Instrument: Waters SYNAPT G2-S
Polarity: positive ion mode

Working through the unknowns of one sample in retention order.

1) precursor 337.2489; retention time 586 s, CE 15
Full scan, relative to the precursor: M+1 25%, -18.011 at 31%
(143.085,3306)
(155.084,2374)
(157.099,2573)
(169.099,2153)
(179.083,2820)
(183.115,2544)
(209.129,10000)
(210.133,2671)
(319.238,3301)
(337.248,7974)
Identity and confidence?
Best ion formula, uncertain: C24H33O+.
Peak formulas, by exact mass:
m/z 337.248 precursor
m/z 319.238 C24H31+ (H2O lost)
m/z 209.129 C16H17+ (C8H16O lost)
m/z 183.115 C14H15+ (C10H18O lost)
m/z 179.083 C14H11+ (C10H22O lost)
m/z 169.099 C13H13+ (C11H20O lost)
m/z 155.084 C12H11+ (C12H22O lost)
m/z 143.085 C11H11+ (C13H22O lost)

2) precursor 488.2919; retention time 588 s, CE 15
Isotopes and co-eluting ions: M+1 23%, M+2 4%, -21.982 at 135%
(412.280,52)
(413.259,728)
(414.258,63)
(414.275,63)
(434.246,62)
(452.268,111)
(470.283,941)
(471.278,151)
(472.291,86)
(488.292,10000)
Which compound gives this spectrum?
[M+Na]+ of C26H43NO6; probably glycocholic acid, CC(CCC(=O)NCC(=O)O)C1CCC2C3C(O)CC4CC(O)CCC4(C)C3CC(O)C12C or a near isomer.

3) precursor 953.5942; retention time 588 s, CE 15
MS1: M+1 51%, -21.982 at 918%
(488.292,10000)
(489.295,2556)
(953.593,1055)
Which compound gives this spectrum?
Best ion formula, uncertain: C52H86N2NaO12+. This ion alone may not settle the call.

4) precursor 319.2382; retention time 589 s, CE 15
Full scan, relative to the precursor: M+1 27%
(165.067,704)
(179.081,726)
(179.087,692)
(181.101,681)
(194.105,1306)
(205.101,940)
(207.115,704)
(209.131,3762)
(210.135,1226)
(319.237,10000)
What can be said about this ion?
Tentative formulas, best first: C19H31N2O2+ 0.27.

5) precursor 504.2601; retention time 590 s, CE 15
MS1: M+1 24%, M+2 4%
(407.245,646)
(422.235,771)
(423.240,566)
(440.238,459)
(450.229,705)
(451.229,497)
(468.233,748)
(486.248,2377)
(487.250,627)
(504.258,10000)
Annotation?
Tentative formulas, best first: C27H38NO8+ 0.70. If right, neutral C27H37NO8, [M+H]+. Assuming C27H38NO8+: fragments: 486.248 C27H36NO7+, 468.233 C27H34NO6+, 451.229 C24H35O8+, 450.229 C27H32NO5+, 422.235 C26H32NO4+. Neutral losses: H2O to 486.248, 3 H2O to 450.229.

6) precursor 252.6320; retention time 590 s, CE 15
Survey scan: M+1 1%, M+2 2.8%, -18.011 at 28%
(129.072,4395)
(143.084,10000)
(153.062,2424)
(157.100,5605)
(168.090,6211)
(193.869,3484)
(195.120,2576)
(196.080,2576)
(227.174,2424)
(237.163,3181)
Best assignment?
Reads as multiply charged ion. This ion alone may not settle the call.

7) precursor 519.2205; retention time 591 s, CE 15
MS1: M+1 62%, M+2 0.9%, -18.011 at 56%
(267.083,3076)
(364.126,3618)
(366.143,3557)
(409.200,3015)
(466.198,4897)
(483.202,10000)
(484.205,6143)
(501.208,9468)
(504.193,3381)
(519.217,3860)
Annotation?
Neutral losses: H2O to 501.208, 2 H2O to 483.202.

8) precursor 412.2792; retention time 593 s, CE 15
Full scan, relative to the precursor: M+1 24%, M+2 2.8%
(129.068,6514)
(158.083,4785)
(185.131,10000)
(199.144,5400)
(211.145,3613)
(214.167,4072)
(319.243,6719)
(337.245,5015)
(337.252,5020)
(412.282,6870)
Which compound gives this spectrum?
Tentative formulas, best first: C21H38N3O5+ 0.20. Neutral losses: C2H5NO2 to 337.245.

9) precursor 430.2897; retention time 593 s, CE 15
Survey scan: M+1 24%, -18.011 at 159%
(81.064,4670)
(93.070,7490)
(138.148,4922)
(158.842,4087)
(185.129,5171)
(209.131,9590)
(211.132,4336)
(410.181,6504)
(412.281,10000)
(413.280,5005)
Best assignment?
The ion is C26H40NO4+. A better scan would help confirm this. Some main peaks are unassigned, so the spectrum may be mixed.

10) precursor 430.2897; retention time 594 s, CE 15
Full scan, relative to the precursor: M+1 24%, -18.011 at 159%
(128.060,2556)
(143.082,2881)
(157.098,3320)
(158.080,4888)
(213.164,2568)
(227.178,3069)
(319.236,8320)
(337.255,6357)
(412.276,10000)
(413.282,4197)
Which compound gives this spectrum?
The ion is C26H40NO4+. A better scan would help confirm this.

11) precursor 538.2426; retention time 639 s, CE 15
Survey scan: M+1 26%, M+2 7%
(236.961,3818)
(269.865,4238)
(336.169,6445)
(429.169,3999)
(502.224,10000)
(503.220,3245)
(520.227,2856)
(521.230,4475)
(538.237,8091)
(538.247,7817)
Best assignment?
Neutral losses: H2O to 520.227, 2 H2O to 502.224.

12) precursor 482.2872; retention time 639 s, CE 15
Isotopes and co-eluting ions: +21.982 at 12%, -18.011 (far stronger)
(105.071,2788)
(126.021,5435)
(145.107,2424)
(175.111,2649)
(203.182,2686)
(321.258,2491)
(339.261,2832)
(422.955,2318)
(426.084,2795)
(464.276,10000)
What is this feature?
Neutral losses: H2O to 464.276.

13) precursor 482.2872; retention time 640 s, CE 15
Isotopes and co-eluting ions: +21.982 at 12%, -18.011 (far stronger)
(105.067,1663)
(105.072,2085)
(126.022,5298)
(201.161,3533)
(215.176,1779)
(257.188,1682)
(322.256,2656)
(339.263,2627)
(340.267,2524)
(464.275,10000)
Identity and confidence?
Neutral losses: H2O to 464.275.

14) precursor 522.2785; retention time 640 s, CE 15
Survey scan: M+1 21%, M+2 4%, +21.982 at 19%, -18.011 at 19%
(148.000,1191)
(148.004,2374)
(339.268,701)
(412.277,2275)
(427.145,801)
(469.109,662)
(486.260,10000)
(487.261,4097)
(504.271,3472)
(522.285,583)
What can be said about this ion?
Tentative formulas, best first: C26H40N3O8+ 0.24. Neutral losses: H2O to 504.271, 2 H2O to 486.260.

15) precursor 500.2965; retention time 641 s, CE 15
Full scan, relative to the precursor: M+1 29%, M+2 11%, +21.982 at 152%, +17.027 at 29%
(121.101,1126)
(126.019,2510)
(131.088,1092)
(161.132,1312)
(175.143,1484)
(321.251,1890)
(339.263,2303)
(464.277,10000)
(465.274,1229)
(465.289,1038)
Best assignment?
Neutral losses: 2 H2O to 464.277. Low-mass fragments fit 121.101 C9H13+.

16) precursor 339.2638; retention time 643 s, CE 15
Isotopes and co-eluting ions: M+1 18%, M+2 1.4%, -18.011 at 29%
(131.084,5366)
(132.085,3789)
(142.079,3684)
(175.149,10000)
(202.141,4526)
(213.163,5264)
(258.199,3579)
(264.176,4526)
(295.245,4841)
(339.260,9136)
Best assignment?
Tentative formulas, best first: C19H35N2O3+ 0.36.

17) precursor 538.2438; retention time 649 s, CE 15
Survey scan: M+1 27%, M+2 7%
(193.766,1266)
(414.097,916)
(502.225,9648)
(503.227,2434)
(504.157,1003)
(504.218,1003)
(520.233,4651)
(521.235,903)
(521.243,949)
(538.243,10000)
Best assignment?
Tentative formulas, best first: C30H36NO8+ 0.43. Neutral losses: H2O to 520.233, 2 H2O to 502.225.

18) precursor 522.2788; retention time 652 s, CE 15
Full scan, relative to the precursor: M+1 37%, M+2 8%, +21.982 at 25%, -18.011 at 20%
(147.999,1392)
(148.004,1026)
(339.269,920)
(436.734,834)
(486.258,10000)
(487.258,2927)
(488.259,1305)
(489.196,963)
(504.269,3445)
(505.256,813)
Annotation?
Neutral losses: H2O to 504.269, 2 H2O to 486.258.

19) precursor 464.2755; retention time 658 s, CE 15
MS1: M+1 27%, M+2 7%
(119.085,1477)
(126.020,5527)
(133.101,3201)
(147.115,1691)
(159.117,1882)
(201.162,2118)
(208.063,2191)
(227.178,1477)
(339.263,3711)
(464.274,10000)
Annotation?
Tentative formulas, best first: C24H38N3O6+ 0.20.

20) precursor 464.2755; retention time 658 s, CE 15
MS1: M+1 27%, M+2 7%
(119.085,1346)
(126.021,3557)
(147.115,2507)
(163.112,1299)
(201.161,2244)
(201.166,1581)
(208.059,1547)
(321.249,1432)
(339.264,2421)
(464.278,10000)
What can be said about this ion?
No annotation.

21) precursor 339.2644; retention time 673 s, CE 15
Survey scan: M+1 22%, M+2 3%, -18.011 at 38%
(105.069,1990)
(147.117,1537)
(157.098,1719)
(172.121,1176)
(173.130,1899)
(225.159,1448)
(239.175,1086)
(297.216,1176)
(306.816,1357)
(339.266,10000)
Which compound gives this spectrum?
Tentative formulas, best first: C19H35N2O3+ 0.34. Neutral losses: C3H6 to 297.216.

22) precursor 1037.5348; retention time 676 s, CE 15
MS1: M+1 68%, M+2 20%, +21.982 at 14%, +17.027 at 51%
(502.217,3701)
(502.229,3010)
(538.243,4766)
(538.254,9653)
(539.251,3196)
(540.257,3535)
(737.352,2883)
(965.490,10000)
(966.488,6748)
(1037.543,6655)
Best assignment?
No confident match or formula.

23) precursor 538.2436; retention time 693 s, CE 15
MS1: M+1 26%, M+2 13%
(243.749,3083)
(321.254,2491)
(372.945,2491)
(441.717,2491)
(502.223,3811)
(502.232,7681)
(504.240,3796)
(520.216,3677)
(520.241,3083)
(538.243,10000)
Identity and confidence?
Neutral losses: 2 H2O to 502.223.

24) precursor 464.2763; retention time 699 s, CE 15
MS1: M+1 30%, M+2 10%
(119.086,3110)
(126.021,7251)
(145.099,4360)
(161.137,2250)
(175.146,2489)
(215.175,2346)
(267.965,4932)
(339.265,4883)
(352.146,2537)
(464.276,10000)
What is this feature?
No confident match or formula.

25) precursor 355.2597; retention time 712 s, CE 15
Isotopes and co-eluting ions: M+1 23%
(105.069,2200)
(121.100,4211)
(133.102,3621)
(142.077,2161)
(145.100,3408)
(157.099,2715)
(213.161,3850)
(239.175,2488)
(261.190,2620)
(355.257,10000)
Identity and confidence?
Tentative formulas, best first: C19H35N2O4+ 0.20.

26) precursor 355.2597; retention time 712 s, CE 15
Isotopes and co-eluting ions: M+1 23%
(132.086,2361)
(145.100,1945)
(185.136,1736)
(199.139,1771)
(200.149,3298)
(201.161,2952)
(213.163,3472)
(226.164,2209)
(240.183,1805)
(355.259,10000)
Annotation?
Tentative formulas, best first: C19H35N2O4+ 0.19.

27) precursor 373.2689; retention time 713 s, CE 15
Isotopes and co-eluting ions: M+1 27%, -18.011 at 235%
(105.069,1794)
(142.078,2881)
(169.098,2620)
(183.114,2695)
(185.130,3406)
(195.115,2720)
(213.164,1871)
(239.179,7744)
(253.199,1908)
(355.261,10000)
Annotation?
Tentative formulas, best first: C19H37N2O5+ 0.85; C22H38NaO3+ 0.08. If right, neutral C19H36N2O5, [M+H]+. Assuming C19H37N2O5+: main product ions: 355.261 C19H35N2O4+, 239.179 C18H23+, 213.164 C16H21+, 195.115 C15H15+, 183.114 C9H15N2O2+, 169.098 C8H13N2O2+, 105.069 C8H9+.

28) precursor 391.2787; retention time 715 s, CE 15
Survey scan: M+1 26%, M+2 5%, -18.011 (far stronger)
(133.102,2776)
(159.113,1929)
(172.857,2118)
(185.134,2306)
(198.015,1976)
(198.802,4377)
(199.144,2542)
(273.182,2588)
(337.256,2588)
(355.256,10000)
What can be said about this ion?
Best ion formula, uncertain: C24H39O4+. This spectrum alone may not be enough to confirm it. Some main peaks are unassigned, so the spectrum may be mixed.

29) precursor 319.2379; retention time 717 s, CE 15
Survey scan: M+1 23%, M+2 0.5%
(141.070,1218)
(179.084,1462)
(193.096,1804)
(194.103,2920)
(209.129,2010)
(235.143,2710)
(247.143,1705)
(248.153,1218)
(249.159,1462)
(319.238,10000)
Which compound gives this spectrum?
Tentative formulas, best first: C19H31N2O2+ 0.47.

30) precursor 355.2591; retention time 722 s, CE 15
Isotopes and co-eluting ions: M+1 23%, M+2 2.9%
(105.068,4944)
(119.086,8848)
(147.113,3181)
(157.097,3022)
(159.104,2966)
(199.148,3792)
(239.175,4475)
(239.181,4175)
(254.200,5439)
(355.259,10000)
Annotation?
Tentative formulas, best first: C19H35N2O4+ 0.85. If right, neutral C19H34N2O4, [M+H]+. Assuming C19H35N2O4+: assigned ions: 239.181 C18H23+, 239.175 C13H23N2O2+, 157.097 C7H13N2O2+, 147.113 C6H15N2O2+, 119.086 C9H11+, 105.068 C8H9+.

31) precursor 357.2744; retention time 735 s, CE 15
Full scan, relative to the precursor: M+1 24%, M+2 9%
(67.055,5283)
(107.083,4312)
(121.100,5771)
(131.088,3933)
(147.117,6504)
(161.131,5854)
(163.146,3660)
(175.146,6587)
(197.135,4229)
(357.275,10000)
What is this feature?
Tentatively the lipid FA 22:3 (C22H38O2, [M+Na]+).
Peak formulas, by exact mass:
m/z 357.275 precursor
m/z 161.131 C12H17+ (C10H21NaO2 lost)
m/z 147.117 C11H15+
m/z 121.100 C9H13+
m/z 67.055 C5H7+

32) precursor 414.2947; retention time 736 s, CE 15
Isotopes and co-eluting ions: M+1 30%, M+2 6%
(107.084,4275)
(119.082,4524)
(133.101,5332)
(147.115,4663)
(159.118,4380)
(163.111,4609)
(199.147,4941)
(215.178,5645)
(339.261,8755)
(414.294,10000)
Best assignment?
The ion is C26H40NO3+. Possibly formed in the source.
Peak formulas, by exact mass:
m/z 414.294 precursor
m/z 215.178 C16H23+ (C10H17NO3 lost)
m/z 199.147 C15H19+
m/z 163.111 C11H15O+
m/z 159.118 C12H15+
m/z 147.115 C11H15+
m/z 133.101 C10H13+
m/z 107.084 C8H11+

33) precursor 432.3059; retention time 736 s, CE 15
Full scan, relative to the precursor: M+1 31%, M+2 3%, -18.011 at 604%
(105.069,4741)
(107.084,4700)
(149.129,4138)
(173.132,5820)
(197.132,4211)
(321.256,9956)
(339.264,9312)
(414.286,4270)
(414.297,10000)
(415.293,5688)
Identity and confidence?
Best ion formula, uncertain: C26H42NO4+. Possibly formed in the source.
Peak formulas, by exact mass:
m/z 414.297 C26H40NO3+ (H2O lost)
m/z 339.264 C24H35O+ (C2H7NO3 lost)
m/z 321.256 C24H33+ (C2H9NO4 lost)
m/z 197.132 C15H17+
m/z 173.132 C13H17+
m/z 107.084 C8H11+
m/z 105.069 C8H9+

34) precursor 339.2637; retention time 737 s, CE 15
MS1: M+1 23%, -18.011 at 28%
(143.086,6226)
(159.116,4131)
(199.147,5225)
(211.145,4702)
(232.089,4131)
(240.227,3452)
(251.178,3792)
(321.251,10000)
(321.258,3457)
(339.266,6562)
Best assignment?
Tentative formulas, best first: C19H35N2O3+ 0.54. If right, neutral C19H34N2O3, [M+H]+. Assuming C19H35N2O3+: fragments: 321.251 C19H33N2O2+, 159.116 C12H15+, 143.086 C11H11+. Neutral losses: H2O to 321.251.
